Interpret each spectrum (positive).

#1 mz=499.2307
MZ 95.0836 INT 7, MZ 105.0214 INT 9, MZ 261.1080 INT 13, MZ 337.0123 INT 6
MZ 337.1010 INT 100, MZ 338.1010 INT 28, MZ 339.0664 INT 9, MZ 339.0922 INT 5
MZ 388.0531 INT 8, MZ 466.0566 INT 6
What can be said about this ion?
Best ion formula, uncertain: C26H36NaO8+. Another ion of the same compound would help confirm this. Some main peaks are unassigned, so the spectrum may be mixed. tR 5.4 min.

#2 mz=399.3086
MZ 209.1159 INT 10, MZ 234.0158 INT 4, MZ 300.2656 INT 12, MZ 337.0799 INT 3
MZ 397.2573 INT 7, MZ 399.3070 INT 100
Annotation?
Likely formula C21H44O5 ([M+Na]+, ion C21H44NaO5+). Another ion of the same compound would help confirm this. tR 6.6 min.

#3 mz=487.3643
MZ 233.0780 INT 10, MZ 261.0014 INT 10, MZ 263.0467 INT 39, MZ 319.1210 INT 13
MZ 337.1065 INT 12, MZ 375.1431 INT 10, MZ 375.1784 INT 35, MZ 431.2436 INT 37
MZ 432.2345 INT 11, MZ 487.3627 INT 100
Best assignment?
Best ion formula, uncertain: C25H52NaO7+. Another ion of the same compound would help confirm this. tR 6.8 min.

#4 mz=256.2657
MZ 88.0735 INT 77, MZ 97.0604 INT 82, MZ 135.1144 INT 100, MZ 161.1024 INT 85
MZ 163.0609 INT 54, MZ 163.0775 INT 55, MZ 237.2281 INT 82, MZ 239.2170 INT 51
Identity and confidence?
Best ion formula, uncertain: C16H34NO+. A better scan would help confirm this. tR 7.1 min.

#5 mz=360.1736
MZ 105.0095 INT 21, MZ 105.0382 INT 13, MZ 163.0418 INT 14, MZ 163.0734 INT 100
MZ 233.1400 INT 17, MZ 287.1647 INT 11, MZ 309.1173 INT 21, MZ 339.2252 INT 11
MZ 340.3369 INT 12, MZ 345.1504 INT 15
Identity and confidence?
Formula candidates: C19H26N3O2S+, score 0.19. tR 7.2 min.

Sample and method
Mass spectrometer: maXis
Study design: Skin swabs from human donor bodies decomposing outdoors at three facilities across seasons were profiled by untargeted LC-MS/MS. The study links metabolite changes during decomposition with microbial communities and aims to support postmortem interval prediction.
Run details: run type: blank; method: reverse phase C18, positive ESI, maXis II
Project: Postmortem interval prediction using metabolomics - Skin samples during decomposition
